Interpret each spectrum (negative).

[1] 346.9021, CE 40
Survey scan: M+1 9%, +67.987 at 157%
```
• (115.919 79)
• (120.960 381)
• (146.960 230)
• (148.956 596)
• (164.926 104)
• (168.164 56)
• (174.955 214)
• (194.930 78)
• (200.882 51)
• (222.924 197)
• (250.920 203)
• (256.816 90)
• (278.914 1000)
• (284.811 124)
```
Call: Likely inorganic or metal-containing ion. Confidence 0.80. RT 11.6 min.

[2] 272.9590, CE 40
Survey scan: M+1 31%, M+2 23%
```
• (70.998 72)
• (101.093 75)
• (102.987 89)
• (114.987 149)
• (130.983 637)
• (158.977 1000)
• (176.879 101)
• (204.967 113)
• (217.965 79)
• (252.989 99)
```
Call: Likely inorganic or metal-containing ion. Confidence 0.80. RT 11.6 min.

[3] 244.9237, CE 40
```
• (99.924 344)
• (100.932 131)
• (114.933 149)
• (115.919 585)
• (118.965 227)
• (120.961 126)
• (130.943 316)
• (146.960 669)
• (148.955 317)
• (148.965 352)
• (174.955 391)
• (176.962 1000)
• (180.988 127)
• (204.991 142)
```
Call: Likely inorganic or metal-containing ion. Confidence 0.80. The spectrum may be mixed. RT 11.6 min.

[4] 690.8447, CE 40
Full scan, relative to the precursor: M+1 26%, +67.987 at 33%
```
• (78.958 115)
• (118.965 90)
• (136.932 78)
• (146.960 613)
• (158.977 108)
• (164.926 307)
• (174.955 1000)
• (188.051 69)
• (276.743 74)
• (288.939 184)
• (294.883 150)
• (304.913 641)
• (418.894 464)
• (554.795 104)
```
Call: Likely inorganic or metal-containing ion. Confidence 0.80. RT 11.6 min.

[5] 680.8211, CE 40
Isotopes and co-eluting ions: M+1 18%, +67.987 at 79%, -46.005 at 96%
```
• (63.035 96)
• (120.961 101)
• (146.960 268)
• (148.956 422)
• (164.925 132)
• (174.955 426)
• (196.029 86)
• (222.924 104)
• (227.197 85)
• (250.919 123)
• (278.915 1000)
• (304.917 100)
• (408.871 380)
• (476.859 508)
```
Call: Likely inorganic or metal-containing ion. Confidence 0.80. RT 11.6 min.

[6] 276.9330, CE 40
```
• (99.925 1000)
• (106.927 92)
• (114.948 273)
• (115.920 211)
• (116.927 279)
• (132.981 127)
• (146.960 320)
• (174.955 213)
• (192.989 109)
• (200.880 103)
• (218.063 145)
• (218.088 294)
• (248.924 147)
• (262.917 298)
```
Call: Likely inorganic or metal-containing ion. Confidence 0.80. The spectrum may be mixed. RT 11.6 min.

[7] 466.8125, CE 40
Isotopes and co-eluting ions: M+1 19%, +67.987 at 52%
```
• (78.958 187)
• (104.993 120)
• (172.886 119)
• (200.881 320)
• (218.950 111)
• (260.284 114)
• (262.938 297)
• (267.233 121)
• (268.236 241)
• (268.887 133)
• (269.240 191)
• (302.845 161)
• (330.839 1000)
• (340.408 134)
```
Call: Likely inorganic or metal-containing ion. Confidence 0.80. RT 11.6 min.

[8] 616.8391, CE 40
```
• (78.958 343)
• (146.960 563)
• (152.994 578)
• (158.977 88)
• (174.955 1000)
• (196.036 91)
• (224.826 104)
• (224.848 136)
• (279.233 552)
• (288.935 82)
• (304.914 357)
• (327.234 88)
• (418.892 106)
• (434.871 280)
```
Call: Likely inorganic or metal-containing ion. Confidence 0.80. The spectrum may be mixed. RT 11.6 min.

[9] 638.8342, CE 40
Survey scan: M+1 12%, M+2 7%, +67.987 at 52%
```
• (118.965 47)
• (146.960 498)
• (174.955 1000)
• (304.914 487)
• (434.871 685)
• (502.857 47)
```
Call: Likely inorganic or metal-containing ion. Confidence 0.80. RT 11.6 min.

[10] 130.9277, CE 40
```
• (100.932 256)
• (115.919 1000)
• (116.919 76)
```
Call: Likely inorganic or metal-containing ion. Confidence 0.80. The spectrum may be mixed. RT 11.6 min.

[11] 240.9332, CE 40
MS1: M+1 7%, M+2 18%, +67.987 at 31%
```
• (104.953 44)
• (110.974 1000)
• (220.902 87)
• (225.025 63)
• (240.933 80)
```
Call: Likely inorganic or metal-containing ion. Confidence 0.80. RT 11.6 min.

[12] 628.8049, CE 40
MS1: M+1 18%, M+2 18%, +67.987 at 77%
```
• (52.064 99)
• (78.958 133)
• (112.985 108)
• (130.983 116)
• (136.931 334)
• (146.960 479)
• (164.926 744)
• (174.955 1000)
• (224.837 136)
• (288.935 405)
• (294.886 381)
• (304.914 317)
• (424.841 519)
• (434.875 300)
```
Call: Likely inorganic or metal-containing ion. Confidence 0.80. RT 11.6 min.

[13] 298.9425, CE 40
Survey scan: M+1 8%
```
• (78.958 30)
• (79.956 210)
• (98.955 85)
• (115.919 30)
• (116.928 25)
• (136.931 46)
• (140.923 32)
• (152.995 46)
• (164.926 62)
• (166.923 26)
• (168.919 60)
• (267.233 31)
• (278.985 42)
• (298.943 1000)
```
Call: Likely inorganic or metal-containing ion. Confidence 0.80. RT 11.6 min.

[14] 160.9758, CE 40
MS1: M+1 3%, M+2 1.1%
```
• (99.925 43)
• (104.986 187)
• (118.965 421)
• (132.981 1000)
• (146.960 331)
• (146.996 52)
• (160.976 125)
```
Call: Candidate ion formulas, none certain: C4H2ClN2O3- (score 0.22, explains 76%). Mass differences fit CO to 132.981, C2H2O to 118.965. RT 11.6 min.

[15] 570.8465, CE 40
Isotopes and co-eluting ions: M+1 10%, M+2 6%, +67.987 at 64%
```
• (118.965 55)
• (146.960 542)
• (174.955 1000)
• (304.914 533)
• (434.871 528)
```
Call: Likely inorganic or metal-containing ion. Confidence 0.80. RT 11.6 min.

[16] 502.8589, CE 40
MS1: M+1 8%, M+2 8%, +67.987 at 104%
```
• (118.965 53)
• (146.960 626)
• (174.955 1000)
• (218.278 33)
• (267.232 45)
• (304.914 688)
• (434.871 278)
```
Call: Likely inorganic or metal-containing ion. Confidence 0.80. RT 11.6 min.

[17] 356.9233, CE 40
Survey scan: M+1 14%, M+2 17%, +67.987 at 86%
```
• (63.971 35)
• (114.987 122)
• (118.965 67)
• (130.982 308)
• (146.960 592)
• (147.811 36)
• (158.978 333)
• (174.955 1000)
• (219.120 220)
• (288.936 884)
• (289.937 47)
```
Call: Likely inorganic or metal-containing ion. Confidence 0.80. RT 11.6 min.

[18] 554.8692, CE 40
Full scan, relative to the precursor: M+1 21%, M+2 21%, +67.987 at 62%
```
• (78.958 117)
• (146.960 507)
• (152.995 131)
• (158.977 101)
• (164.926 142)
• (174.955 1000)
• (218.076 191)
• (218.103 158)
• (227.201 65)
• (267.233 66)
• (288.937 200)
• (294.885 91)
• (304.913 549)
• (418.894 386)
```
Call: Likely inorganic or metal-containing ion. Confidence 0.80. RT 11.6 min.

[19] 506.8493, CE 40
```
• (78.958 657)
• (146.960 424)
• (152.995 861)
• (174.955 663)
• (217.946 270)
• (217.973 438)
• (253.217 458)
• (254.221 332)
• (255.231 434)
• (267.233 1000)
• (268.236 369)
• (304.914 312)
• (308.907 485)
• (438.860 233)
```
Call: Likely inorganic or metal-containing ion. A better scan would help confirm this. Confidence 0.77. The spectrum may be mixed. RT 11.6 min.

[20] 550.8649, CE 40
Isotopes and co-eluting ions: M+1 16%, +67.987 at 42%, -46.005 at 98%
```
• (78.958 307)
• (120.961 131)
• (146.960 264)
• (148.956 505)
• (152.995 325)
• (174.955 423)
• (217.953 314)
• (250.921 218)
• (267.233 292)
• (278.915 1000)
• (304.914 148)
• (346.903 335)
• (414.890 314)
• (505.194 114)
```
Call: Likely inorganic or metal-containing ion. Confidence 0.80. RT 11.6 min.

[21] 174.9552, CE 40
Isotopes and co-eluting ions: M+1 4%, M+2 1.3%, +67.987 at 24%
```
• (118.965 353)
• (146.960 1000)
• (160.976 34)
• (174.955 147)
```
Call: Likely inorganic or metal-containing ion. A better scan would help confirm this. Confidence 0.77. RT 11.6 min.

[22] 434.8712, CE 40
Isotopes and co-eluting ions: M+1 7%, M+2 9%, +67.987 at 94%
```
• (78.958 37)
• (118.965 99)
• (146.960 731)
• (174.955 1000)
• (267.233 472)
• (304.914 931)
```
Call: Likely inorganic or metal-containing ion. Confidence 0.80. RT 11.6 min.

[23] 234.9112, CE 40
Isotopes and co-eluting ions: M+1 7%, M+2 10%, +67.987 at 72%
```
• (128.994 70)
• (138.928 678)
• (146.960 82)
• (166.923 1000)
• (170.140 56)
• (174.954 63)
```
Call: Likely inorganic or metal-containing ion. Confidence 0.80. RT 11.6 min.

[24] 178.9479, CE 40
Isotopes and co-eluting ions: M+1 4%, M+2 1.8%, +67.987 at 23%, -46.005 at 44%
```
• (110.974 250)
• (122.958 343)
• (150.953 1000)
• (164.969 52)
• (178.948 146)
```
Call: Likely inorganic or metal-containing ion. Confidence 0.80. RT 11.6 min.

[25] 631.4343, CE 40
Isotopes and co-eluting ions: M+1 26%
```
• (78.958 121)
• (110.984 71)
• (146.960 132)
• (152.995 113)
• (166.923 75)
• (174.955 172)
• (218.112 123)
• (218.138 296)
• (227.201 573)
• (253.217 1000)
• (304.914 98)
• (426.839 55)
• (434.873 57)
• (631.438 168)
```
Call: Tentatively CCCCCCC=CCCCCCCCC(=O)OC(COC(=O)CCCCCCCCCCCCC)COP(=O)(O)OC or a related isomer (C34H65O8P, [M-H]-). Class: Glycerophospholipids. Confidence 0.52. RT 11.6 min.
Ranked candidates for C34H65O8P [M-H]-: CCCCCCC=CCCCCCCCC(=O)OC(COC(=O)CCCCCCCCCCCCC)COP(=O)(O)OC 0.20 | CCCCCCC=CCCCCCCCC(=O)OCC(COP(=O)(O)OC)OC(=O)CCCCCCCCCCCCC (in silico) 0.04 | other 0.76
Peak formulas, by exact mass: 631.438 C34H64O8P- precursor | 253.217 C16H29O2- | 227.201 C14H27O2- | 152.995 C3H6O5P- | 110.984 CH4O4P- | 78.958 O3P-

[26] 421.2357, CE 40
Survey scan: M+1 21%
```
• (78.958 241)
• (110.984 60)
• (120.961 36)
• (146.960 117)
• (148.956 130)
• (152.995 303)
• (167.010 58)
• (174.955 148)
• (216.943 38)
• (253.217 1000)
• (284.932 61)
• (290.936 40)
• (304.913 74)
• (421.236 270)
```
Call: Tentative composition C20H38O7P-. Another ion of the same compound would help confirm this. Confidence 0.72. RT 11.6 min.
Peak formulas, by exact mass: 421.236 C20H38O7P- precursor | 253.217 C16H29O2- | 167.010 C4H8O5P- | 152.995 C3H6O5P- | 110.984 CH4O4P- | 78.958 O3P-

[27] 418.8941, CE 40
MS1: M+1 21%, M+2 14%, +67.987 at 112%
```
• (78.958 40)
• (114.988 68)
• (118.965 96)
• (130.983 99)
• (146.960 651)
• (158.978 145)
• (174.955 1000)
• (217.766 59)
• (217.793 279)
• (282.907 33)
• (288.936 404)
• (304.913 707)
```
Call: Likely inorganic or metal-containing ion. Confidence 0.80. RT 11.6 min.

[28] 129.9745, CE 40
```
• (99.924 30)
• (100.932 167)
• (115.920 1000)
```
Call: Likely inorganic or metal-containing ion. Confidence 0.80. The spectrum may be mixed. RT 11.7 min.

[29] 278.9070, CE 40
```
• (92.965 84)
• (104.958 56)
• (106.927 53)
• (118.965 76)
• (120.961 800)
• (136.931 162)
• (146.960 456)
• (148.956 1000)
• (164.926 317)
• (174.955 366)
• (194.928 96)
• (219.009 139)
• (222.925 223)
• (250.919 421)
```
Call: Likely inorganic or metal-containing ion. Confidence 0.80. The spectrum may be mixed. RT 11.7 min.

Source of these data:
Sample origin: Edwardsiella tarda
Acquired on: Agilent 6470A
This injection: treatment: exogenous L-arginine; strain: ATCC 15947; time: 5 h; medium: M9 minimal medium; material: Bacterial cells; chromatography: Normal phase; Agilent ZORBAX Eclipse Plus C18 (100 x 2.1 mm, 3.5 µm)
Title: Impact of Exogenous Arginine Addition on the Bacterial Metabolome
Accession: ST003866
